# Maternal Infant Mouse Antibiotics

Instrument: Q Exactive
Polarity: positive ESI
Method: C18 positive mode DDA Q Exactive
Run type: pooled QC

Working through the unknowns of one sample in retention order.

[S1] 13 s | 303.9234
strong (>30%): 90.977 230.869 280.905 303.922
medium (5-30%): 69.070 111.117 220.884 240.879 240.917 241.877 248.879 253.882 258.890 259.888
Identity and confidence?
Reads as inorganic or metal-containing ion. (p = 0.80)

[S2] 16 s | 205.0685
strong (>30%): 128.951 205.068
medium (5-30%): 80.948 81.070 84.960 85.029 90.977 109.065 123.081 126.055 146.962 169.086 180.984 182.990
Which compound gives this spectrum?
Small ions: 126.055 C6H8NO2+, 81.070 C6H9+.

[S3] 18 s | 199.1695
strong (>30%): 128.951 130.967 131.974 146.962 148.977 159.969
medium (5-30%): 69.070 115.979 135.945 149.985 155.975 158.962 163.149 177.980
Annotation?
Ion formula probably C12H23O2+. Much of the strong signal is not assigned to this ion.

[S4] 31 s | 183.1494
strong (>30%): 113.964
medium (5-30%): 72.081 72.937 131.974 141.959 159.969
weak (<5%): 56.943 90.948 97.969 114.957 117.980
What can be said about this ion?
Reads as inorganic or metal-containing ion. (p = 0.80)

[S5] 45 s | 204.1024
strong (>30%): 204.102 [precursor]
medium (5-30%): 109.065 [C7H9O+ loss of C5H5NO] 128.951 163.941 169.086 176.107 [C11H14NO+ loss of CO]
weak (<5%): 55.935 81.070 [C6H9+] 123.081 [C8H11O+ loss of C4H3NO] 135.946 146.961 176.972 177.111 187.097
Identity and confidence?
Ion formula probably C12H14NO2+. (p = 0.67)

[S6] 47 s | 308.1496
strong (>30%): 248.128 [C14H18NO3+ loss of C2H4O2] 308.150 [precursor]
medium (5-30%): 64.996 102.058 140.817 167.084 188.107 [C12H14NO+] 206.184 232.134 [C14H18NO2+ loss of C2H4O3] 271.900 276.123 [C15H18NO4+ loss of CH4O]
Identity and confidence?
Ion formula probably C16H22NO5+. (p = 0.74).
Candidates for C16H21NO5 [M+H]+, with the chance of each: 26% COC(=O)C1=CC=CN(C)C(C(=O)C(C)(C)C)=C1C(=O)OC; 74% something else

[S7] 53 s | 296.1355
strong (>30%): 164.093 [C7H10N5+]
medium (5-30%): 95.086 [C7H11+] 127.151 141.070 156.012 160.156 161.162 190.122 [C10H14N4+•] 228.046 232.923 250.144 250.933 278.175 296.136 [precursor]
Which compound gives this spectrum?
Tentatively N6,N6-Dimethyladenosine, CN(C)c1ncnc2c1ncn2C1OC(CO)C(O)C1O or a related isomer (C12H17N5O4, [M+H]+). Likely class: Purine nucleosides. A better scan would help confirm this. (p = 0.61).
Candidates for C12H17N5O4 [M+H]+, with the chance of each: 29% n6-ethyladenosine, CCNc1ncnc2c1ncn2C1OC(CO)C(O)C1O; 6% N6,N6-Dimethyladenosine, CN(C)c1ncnc2c1ncn2C1OC(CO)C(O)C1O; 65% something else

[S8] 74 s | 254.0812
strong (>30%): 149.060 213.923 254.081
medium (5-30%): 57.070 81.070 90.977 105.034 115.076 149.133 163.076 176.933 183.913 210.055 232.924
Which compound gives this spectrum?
Ion formula probably C15H12NO3+. A better scan would help confirm this.
